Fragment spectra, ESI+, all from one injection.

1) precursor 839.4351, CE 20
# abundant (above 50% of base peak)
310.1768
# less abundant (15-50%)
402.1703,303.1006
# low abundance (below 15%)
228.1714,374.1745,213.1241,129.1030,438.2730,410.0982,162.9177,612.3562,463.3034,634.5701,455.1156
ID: Ion C38H63N8O11S+, likely [M+H]+ of C38H62N8O11S; structure open. A better scan would help confirm this. (p = 0.84).
Assigned peaks: 129.1030: C6H13N2O+; 228.1714: C11H22N3O2+; 310.1768: C15H24N3O4+; 374.1745: C16H28N3O5S+
Candidates for C38H62N8O11S [M+H]+, with the chance of each: CSCCC(NC(C)=O)C(=O)NC(CCC(=O)O)C(=O)NC(C(=O)NC(CCCCN)C(=O)N1CCCC1C(=O)N1CCCC1C(=O)N1CCCC1C(=O)O)C(C)C (in silico): 0.13; other: 0.87

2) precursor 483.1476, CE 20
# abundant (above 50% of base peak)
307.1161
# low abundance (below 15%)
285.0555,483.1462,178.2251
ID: Best ion formula, uncertain: C20H28NaO12+. (p = 0.62).
Assigned peaks: 307.1161: C14H20NaO6+ (loss of C6H8O6); 483.1462: precursor

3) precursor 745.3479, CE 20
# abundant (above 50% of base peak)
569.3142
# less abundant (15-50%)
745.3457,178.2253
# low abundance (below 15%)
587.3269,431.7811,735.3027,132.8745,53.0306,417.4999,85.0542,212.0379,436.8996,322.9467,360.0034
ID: Ranked ion formulas (unconfirmed): C41H53N4O5S2+ (48% of fragment height).

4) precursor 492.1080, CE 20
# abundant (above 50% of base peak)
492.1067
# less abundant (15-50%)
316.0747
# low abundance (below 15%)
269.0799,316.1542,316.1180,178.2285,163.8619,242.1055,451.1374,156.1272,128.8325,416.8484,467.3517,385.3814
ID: Precursor loses C6H8O6 to 316.0747. Ranked ion formulas (unconfirmed): C21H22N3O9S+ (53% of fragment height).

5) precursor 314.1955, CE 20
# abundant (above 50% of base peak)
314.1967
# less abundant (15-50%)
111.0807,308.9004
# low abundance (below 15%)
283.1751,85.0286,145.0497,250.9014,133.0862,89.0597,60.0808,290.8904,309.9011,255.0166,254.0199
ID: Best ion formula, uncertain: C16H28NO5+. A better scan would help confirm this. (p = 0.79).
Assigned peaks: 60.0808: C3H10N+; 85.0286: C4H5O2+; 89.0597: C4H9O2+; 111.0807: C7H11O+; 133.0862: C6H13O3+ (loss of C10H15NO2); 145.0497: C6H9O4+ (loss of C10H19NO); 314.1967: precursor

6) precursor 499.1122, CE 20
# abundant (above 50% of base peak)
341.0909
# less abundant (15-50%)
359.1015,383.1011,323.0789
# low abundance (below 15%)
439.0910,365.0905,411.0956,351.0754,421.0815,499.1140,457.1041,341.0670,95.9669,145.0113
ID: Precursor loses C6H8O6 to 323.0789. Ranked ion formulas (unconfirmed): C25H20N2NaO8+ (75% of fragment height).

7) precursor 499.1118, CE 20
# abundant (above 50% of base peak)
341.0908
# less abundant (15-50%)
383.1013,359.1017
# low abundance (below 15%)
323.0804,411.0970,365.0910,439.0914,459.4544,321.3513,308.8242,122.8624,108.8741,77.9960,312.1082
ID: Precursor loses C6H8O6 to 323.0804. Ranked ion formulas (unconfirmed): C25H20N2NaO8+ (67% of fragment height); C18H27O14S+ (63% of fragment height).

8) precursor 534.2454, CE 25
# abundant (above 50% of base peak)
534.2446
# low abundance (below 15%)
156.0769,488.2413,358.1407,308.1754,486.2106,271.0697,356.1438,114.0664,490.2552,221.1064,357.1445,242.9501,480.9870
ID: Precursor loses CO2 to 490.2552, CH2O2 to 488.2413. Ranked ion formulas (unconfirmed): C26H36N3O9+ (55% of fragment height). If right, neutral C26H35N3O9, [M+H]+. If C26H36N3O9+: main product ions: 490.2552 C25H36N3O7+, 488.2413 C25H34N3O7+, 358.1407 C18H20N3O5+, 357.1445 C19H21N2O5+, 308.1754 C19H22N3O+, 156.0769 C6H10N3O2+, 114.0664 C4H8N3O+.

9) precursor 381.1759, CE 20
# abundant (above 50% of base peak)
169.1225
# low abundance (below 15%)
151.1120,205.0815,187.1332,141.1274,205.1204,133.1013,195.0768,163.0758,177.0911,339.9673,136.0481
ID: Ion C16H29O10+, likely [M+H]+ of C16H28O10; structure open. (p = 0.86).
Assigned peaks: 133.1013: C10H13+; 141.1274: C9H17O+; 151.1120: C10H15O+; 163.0758: C10H11O2+; 169.1225: C10H17O2+; 177.0911: C11H13O2+; 187.1332: C10H19O3+ (loss of C6H10O7)

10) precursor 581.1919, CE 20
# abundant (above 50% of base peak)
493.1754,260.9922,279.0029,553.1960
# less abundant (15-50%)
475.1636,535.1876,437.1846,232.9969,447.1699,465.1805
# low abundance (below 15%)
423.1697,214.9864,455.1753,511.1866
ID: Precursor loses CH2O2 to 535.1876. Ranked ion formulas (unconfirmed): C25H33N4O10S+ (95% of fragment height).

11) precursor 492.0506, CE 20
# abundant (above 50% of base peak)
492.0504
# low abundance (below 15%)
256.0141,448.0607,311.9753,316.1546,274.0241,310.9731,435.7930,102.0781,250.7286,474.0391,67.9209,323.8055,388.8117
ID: Precursor loses H2O to 474.0391, CO2 to 448.0607.

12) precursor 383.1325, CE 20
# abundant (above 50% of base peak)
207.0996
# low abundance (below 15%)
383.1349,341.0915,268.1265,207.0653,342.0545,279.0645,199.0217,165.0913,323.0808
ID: Ion C16H24NaO9+, likely [M+Na]+ of C16H24O9; structure open. A better scan would help confirm this. (p = 0.72).
Assigned peaks: 199.0217: C6H8NaO6+ (loss of C10H16O3); 207.0653: C11H11O4+ (loss of C5H13NaO5); 207.0996: C10H16NaO3+ (loss of C6H8O6); 383.1349: precursor

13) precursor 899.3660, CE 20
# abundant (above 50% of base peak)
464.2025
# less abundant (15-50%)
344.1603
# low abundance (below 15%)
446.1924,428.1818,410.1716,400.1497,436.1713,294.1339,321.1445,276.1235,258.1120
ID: Best ion formula, uncertain: C42H55N6O16+. A better scan would help confirm this. (p = 0.71).
Assigned peaks: 344.1603: C18H22N3O4+; 410.1716: C22H24N3O5+; 428.1818: C22H26N3O6+; 446.1924: C22H28N3O7+

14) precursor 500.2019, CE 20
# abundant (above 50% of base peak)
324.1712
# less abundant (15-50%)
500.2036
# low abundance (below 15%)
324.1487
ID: Best ion formula, uncertain: C25H30N3O8+. A better scan would help confirm this. (p = 0.90).
Assigned peaks: 324.1712: C19H22N3O2+ (loss of C6H8O6); 500.2036: precursor

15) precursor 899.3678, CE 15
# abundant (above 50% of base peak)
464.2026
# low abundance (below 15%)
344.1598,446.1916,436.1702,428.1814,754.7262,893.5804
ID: Best ion formula, uncertain: C42H55N6O16+. A better scan would help confirm this. (p = 0.71).
Assigned peaks: 428.1814: C22H26N3O6+; 436.1702: C32H22NO+

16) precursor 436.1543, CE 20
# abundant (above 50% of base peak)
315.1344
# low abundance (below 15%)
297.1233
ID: Ranked ion formulas (unconfirmed): C20H26N3O6S+ (65% of fragment height). If right, neutral C20H25N3O6S, [M+H]+. If C20H26N3O6S+: fragment formulas: 315.1344 C17H19N2O4+, 297.1233 C17H17N2O3+.

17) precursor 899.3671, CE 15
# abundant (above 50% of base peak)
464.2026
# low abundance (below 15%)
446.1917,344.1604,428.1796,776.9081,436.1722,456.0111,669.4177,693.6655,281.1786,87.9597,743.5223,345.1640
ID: Best ion formula, uncertain: C42H55N6O16+. A better scan would help confirm this. (p = 0.71).
Assigned peaks: 344.1604: C18H22N3O4+

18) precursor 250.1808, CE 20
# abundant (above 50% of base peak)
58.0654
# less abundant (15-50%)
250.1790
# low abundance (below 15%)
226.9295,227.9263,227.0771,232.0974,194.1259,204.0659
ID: [M+H]+ of C15H23NO2; best candidate, uncertain: N,O-Desmethyltramadol, CN(C)CC1CCCCC1(O)c1cccc(O)c1. (p = 0.70).
Assigned peaks: 58.0654: C3H8N+ (loss of C12H16O2); 250.1790: precursor
Candidates for C15H23NO2 [M+H]+, with the chance of each: N,O-Desmethyltramadol, CN(C)CC1CCCCC1(O)c1cccc(O)c1: 0.70; other: 0.30

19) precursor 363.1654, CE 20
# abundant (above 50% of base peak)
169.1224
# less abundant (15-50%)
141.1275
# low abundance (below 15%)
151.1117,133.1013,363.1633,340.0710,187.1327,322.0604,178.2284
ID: Ion C16H27O9+, likely [M+H]+ of C16H26O9; structure open. (p = 0.73).
Assigned peaks: 133.1013: C10H13+; 141.1275: C9H17O+; 151.1117: C10H15O+; 169.1224: C10H17O2+ (loss of C6H10O7); 363.1633: precursor

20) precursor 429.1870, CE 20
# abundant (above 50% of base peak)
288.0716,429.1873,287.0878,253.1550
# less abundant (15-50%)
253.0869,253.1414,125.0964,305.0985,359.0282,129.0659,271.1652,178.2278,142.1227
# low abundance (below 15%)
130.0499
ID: Best ion formula, uncertain: C19H29N2O9+. (p = 0.83).
Assigned peaks: 125.0964: C8H13O+; 129.0659: C5H9N2O2+; 130.0499: C5H8NO3+; 142.1227: C8H16NO+; 253.0869: C16H13O3+ (loss of C3H16N2O6); 253.1550: C13H21N2O3+ (loss of C6H8O6); 271.1652: C13H23N2O4+ (loss of C6H6O5); 287.0878: C11H15N2O7+ (loss of C8H14O2); 288.0716: C11H14NO8+ (loss of C8H15NO); 305.0985: C11H17N2O8+ (loss of C8H12O); 429.1873: precursor

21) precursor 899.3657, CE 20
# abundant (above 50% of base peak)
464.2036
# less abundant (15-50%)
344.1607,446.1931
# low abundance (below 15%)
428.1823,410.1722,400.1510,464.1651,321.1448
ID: Best ion formula, uncertain: C42H55N6O16+. A better scan would help confirm this. (p = 0.71).
Assigned peaks: 344.1607: C18H22N3O4+; 410.1722: C22H24N3O5+; 428.1823: C22H26N3O6+; 446.1931: C22H28N3O7+; 464.2036: C22H30N3O8+

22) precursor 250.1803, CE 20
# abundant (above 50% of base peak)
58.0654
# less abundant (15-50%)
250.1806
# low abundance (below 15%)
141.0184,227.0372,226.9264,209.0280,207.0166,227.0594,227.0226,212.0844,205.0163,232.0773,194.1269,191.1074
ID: [M+H]+ of C15H23NO2; best candidate, uncertain: N,O-Desmethyltramadol, CN(C)CC1CCCCC1(O)c1cccc(O)c1. (p = 0.68).
Assigned peaks: 58.0654: C3H8N+ (loss of C12H16O2); 191.1074: C12H15O2+ (loss of C3H9N); 250.1806: precursor
Candidates for C15H23NO2 [M+H]+, with the chance of each: N,O-Desmethyltramadol, CN(C)CC1CCCCC1(O)c1cccc(O)c1: 0.68; other: 0.32

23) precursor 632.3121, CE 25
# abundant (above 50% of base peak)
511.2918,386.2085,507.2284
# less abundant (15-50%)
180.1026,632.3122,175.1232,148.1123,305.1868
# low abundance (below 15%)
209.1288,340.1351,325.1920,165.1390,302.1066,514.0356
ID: Best ion formula, uncertain: C31H46N5O7S+. (p = 0.55).
Assigned peaks: 148.1123: C10H14N+; 165.1390: C10H17N2+; 175.1232: C11H15N2+; 180.1026: C10H14NO2+; 209.1288: C11H17N2O2+; 305.1868: C17H25N2O3+; 325.1920: C20H25N2O2+; 507.2284: C24H35N4O6S+ (loss of C7H11NO); 511.2918: C28H39N4O5+ (loss of C3H7NO2S); 632.3122: precursor

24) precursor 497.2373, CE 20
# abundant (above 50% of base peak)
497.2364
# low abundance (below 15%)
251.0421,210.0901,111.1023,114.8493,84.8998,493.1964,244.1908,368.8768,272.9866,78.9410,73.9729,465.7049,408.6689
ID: Best ion formula, uncertain: C20H42KO11+. This ion alone may not settle the call.

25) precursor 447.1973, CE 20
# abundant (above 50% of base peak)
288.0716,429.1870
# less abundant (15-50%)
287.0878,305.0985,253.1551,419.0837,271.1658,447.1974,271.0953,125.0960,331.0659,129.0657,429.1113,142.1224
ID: Ion C19H31N2O10+, likely [M+H]+ of C19H30N2O10; structure open. (p = 0.79).
Assigned peaks: 125.0960: C8H13O+; 129.0657: C5H9N2O2+; 142.1224: C8H16NO+; 253.1551: C13H21N2O3+ (loss of C6H10O7); 271.1658: C13H23N2O4+ (loss of C6H8O6); 287.0878: C11H15N2O7+ (loss of C8H16O3); 288.0716: C11H14NO8+ (loss of C8H17NO2); 305.0985: C11H17N2O8+ (loss of C8H14O2); 331.0659: C13H15O10+ (loss of C6H16N2); 429.1870: C19H29N2O9+ (loss of H2O); 447.1974: precursor

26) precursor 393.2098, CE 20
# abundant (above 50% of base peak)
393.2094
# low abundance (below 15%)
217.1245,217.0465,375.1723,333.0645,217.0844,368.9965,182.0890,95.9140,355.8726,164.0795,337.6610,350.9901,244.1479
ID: Best ion formula, uncertain: C16H34NaO9+. This ion alone may not settle the call.

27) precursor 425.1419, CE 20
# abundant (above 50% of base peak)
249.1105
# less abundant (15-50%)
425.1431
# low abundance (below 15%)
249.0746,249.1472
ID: Best ion formula, uncertain: C18H26NaO10+. (p = 0.86).
Assigned peaks: 249.0746: C11H14NaO5+ (loss of C7H12O5); 249.1105: C12H18NaO4+ (loss of C6H8O6); 249.1472: C13H22NaO3+ (loss of C5H4O7); 425.1431: precursor

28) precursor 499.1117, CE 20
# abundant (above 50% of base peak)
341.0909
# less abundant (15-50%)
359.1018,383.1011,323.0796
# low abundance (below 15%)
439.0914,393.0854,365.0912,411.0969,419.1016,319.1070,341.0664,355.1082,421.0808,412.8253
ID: Precursor loses C6H8O6 to 323.0796. Ranked ion formulas (unconfirmed): C25H20N2NaO8+ (76% of fragment height); C21H24ClN2O10+ (79% of fragment height).

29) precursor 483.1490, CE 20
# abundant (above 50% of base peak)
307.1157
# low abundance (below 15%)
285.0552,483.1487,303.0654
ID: Best ion formula, uncertain: C20H28NaO12+. (p = 0.62).
Assigned peaks: 307.1157: C14H20NaO6+ (loss of C6H8O6); 483.1487: precursor

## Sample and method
Study organism: Homo sapiens
Data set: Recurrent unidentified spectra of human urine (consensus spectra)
